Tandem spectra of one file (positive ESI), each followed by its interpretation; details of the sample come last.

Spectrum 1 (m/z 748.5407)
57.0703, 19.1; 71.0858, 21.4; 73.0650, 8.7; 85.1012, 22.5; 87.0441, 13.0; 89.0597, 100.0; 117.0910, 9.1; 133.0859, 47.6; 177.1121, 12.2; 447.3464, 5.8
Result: [M+NH4]+ of C36H74O14; a weak lead is CCCCCCCCCCOCCOCCOCCOCCOCCOCCOCCOCCOCCOCCOCCOCCOCCO or something close to it. Likely class: Organooxygen compounds. Confidence 0.61. Eluted at 369 s.
Ranked candidates for C36H74O14 [M+NH4]+: CCCCCCCCCCOCCOCCOCCOCCOCCOCCOCCOCCOCCOCCOCCOCCOCCO: 0.61; not listed: 0.39
Assigned peaks: 177.1121: C8H17O4+; 117.0910: C6H13O2+; 89.0597: C4H9O2+; 87.0441: C4H7O2+; 85.1012: C6H13+; 73.0650: C4H9O+; 71.0858: C5H11+; 57.0703: C4H9+

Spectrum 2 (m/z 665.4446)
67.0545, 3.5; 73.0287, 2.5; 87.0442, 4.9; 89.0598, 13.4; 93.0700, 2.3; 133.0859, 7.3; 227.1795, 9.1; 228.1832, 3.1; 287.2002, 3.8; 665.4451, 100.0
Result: [M+Na]+ of C32H66O12; a weak lead is CCCCCCCCCCOCCOCCOCCOCCOCCOCCOCCOCCOCCOCCOCCO or something close to it. Likely class: Organooxygen compounds. This ion alone may not settle the call. Confidence 0.56. Eluted at 369 s.
Assigned peaks: 665.4451: C32H66NaO12+ precursor; 287.2002: C19H27O2+; 227.1795: C17H23+; 93.0700: C7H9+; 89.0598: C4H9O2+; 87.0442: C4H7O2+; 73.0287: C3H5O2+; 67.0545: C5H7+

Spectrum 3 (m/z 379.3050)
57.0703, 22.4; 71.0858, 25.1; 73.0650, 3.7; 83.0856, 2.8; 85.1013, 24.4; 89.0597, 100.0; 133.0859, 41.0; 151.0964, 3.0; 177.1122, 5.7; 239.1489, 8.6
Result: [M+H]+ of C20H42O6; a weak lead is 2-[2-[2-[2-(2-decoxyethoxy)ethoxy]ethoxy]ethoxy]ethanol, CCCCCCCCCCOCCOCCOCCOCCOCCO or something close to it. Likely class: Organooxygen compounds. Confidence 0.63. Eluted at 369 s.
Ranked candidates for C20H42O6 [M+H]+: 2-[2-[2-[2-(2-decoxyethoxy)ethoxy]ethoxy]ethoxy]ethanol, CCCCCCCCCCOCCOCCOCCOCCOCCO: 0.63; CCCCCCC(C)CCOCCOCCOCCOCCOCCO: 0.03; not listed: 0.34
Assigned peaks: 239.1489: C10H23O6+; 177.1122: C8H17O4+; 89.0597: C4H9O2+; 85.1013: C6H13+; 71.0858: C5H11+; 57.0703: C4H9+

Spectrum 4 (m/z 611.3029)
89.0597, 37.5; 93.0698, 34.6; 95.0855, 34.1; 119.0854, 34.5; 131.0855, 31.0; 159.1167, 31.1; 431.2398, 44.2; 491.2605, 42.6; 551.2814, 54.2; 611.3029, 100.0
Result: Ion formula probably C29H48NaO12+. Confidence 0.54. Eluted at 369 s.
Assigned peaks: 611.3029: C29H48NaO12+ precursor; 551.2814: C27H44NaO10+ (C2H4O2 lost); 491.2605: C25H40NaO8+; 431.2398: C23H36NaO6+; 159.1167: C12H15+; 131.0855: C10H11+; 119.0854: C9H11+; 95.0855: C7H11+; 93.0698: C7H9+; 89.0597: C4H9O2+

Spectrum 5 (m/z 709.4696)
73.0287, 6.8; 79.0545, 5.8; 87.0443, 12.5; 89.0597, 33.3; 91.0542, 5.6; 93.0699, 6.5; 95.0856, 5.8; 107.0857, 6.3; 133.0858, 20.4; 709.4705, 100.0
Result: Ion C34H70NaO13+, likely [M+Na]+ of C34H70O13; structure open. Likely class: Organooxygen compounds. This ion alone may not settle the call. Confidence 0.82. Eluted at 370 s.
Assigned peaks: 709.4705: C34H70NaO13+ precursor; 107.0857: C8H11+; 95.0856: C7H11+; 93.0699: C7H9+; 91.0542: C7H7+; 89.0597: C4H9O2+; 87.0443: C4H7O2+; 79.0545: C6H7+; 73.0287: C3H5O2+

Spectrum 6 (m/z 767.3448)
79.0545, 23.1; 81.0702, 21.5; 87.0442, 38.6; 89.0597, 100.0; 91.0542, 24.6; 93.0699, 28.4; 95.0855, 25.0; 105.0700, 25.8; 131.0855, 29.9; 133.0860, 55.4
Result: Ion C36H56NaO16+, likely [M+Na]+ of C36H56O16; structure open. This ion alone may not settle the call. Confidence 0.72. Eluted at 370 s.
Assigned peaks: 131.0855: C10H11+; 105.0700: C8H9+; 95.0855: C7H11+; 93.0699: C7H9+; 91.0542: C7H7+; 89.0597: C4H9O2+; 87.0442: C4H7O2+; 81.0702: C6H9+; 79.0545: C6H7+

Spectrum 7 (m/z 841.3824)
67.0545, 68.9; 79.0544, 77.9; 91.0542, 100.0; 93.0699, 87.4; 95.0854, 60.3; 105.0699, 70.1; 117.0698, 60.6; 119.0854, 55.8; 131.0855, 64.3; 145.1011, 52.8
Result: By mass alone: 145.1011 C11H13+, 131.0855 C10H11+, 119.0854 C9H11+, 117.0698 C9H9+, 105.0699 C8H9+, 95.0854 C7H11+, 93.0699 C7H9+, 91.0542 C7H7+, 79.0544 C6H7+, 67.0545 C5H7+. Eluted at 370 s.

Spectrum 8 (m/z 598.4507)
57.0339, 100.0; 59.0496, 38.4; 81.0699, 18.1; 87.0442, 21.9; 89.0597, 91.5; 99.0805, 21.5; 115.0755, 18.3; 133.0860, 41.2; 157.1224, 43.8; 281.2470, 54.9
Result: Ion C30H64NO10+, likely [M+NH4]+ of C30H60O10; structure open. Confidence 0.80. Eluted at 371 s.
Ranked candidates for C30H60O10 [M+NH4]+: C=CCOCC(C)OCC(C)OCC(C)OCC(C)OCC(C)OCC(C)OCC(C)OCC(C)OCC(C)O (in silico): 0.07; C=CCOC(C)COC(C)COC(C)COC(C)COC(C)COC(C)COC(C)COC(C)COC(C)CO (in silico): 0.04; not listed: 0.89
Assigned peaks: 281.2470: C18H33O2+; 157.1224: C9H17O2+; 115.0755: C6H11O2+; 99.0805: C6H11O+; 89.0597: C4H9O2+; 87.0442: C4H7O2+; 81.0699: C6H9+; 59.0496: C3H7O+; 57.0339: C3H5O+

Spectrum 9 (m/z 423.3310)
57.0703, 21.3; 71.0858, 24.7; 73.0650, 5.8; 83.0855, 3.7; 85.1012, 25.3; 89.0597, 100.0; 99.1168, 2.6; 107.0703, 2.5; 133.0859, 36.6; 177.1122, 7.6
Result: [M+H]+ of C22H46O7; a weak lead is CCCCCCCCCCOCCOCCOCCOCCOCCOCCO or something close to it. Likely class: Organooxygen compounds. Confidence 0.60. Eluted at 371 s.
Ranked candidates for C22H46O7 [M+H]+: CCCCCCCCCCOCCOCCOCCOCCOCCOCCO: 0.60; not listed: 0.40
Assigned peaks: 177.1122: C8H17O4+; 89.0597: C4H9O2+; 85.1012: C6H13+; 73.0650: C4H9O+; 71.0858: C5H11+; 57.0703: C4H9+

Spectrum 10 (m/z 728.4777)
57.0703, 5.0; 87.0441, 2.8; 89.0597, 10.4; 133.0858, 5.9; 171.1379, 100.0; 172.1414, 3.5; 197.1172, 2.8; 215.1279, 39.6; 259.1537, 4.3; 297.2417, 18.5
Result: Formula candidates: C35H70NO14+, score 0.59. The first would be C35H66O14 as [M+NH4]+. Under C35H70NO14+: assigned ions: 297.2417 C18H33O3+, 259.1537 C13H23O5+, 215.1279 C11H19O4+, 171.1379 C10H19O2+, 89.0597 C4H9O2+, 57.0703 C4H9+. Eluted at 371 s.

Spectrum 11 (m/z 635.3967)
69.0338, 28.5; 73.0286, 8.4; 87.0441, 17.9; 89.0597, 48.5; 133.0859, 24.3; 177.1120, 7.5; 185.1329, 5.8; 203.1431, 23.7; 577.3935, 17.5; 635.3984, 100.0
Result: [M+Na]+ of C30H60O12; a weak lead is CCCCCCCCCCOCCOCCOCCOCCOCCOCCOCCOCCOCCOCC(=O)O or something close to it. Likely class: Carboxylic acids and derivatives. This ion alone may not settle the call. Confidence 0.64. Eluted at 372 s.
Assigned peaks: 635.3984: C30H60NaO12+ precursor; 203.1431: C14H19O+; 185.1329: C14H17+; 177.1120: C8H17O4+; 89.0597: C4H9O2+; 87.0441: C4H7O2+; 73.0286: C3H5O2+; 69.0338: C4H5O+

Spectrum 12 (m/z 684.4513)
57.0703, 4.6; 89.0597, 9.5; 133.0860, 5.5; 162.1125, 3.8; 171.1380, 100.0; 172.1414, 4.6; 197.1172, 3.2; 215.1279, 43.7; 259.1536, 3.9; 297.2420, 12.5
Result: Formula candidates: C33H66NO13+, score 0.58. The first would be C33H62O13 as [M+NH4]+. Under C33H66NO13+: assigned ions: 297.2420 C18H33O3+, 215.1279 C11H19O4+, 171.1380 C10H19O2+, 89.0597 C4H9O2+, 57.0703 C4H9+. Eluted at 372 s.

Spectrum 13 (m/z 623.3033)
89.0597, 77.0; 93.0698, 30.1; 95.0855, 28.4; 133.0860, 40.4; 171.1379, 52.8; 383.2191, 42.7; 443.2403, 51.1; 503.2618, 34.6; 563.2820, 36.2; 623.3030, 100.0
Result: Losses from the precursor: C2H4O2 to 563.2820, C6H12O6 to 443.2403. By mass alone: 171.1379 C10H19O2+, 95.0855 C7H11+, 93.0698 C7H9+, 89.0597 C4H9O2+. Formula candidates: C30H48NaO12+, score 0.30. Eluted at 372 s.

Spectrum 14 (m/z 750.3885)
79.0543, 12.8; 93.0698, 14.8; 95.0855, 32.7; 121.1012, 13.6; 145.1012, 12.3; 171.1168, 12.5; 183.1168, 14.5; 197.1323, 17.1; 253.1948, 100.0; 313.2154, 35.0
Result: Formula candidates: C35H60NO16+, score 0.60. The first would be C35H56O16 as [M+NH4]+. Under C35H60NO16+: main product ions: 313.2154 C21H29O2+, 253.1948 C19H25+, 197.1323 C15H17+, 183.1168 C14H15+, 171.1168 C13H15+, 145.1012 C11H13+, 121.1012 C9H13+, 95.0855 C7H11+, 93.0698 C7H9+, 79.0543 C6H7+. Eluted at 372 s.

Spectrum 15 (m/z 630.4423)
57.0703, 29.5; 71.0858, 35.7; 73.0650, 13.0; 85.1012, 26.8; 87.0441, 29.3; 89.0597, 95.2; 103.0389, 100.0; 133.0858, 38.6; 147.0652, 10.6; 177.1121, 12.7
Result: [M+NH4]+ of C30H60O12; a weak lead is CCCCCCCCCCOCCOCCOCCOCCOCCOCCOCCOCCOCCOCC(=O)O or something close to it. Likely class: Carboxylic acids and derivatives. Confidence 0.69. Eluted at 373 s.
Ranked candidates for C30H60O12 [M+NH4]+: CCCCCCCCCCOCCOCCOCCOCCOCCOCCOCCOCCOCCOCC(=O)O: 0.69; not listed: 0.31
Assigned peaks: 177.1121: C8H17O4+; 147.0652: C6H11O4+; 103.0389: C4H7O3+; 89.0597: C4H9O2+; 87.0441: C4H7O2+; 85.1012: C6H13+; 73.0650: C4H9O+; 71.0858: C5H11+; 57.0703: C4H9+

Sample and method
Organism: Homo sapiens
Instrument: Q Exactive
Study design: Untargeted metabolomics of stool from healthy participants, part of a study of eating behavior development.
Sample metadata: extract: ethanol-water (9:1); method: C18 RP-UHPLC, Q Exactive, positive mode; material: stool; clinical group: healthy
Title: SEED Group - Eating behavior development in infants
Keywords: Metabolomics
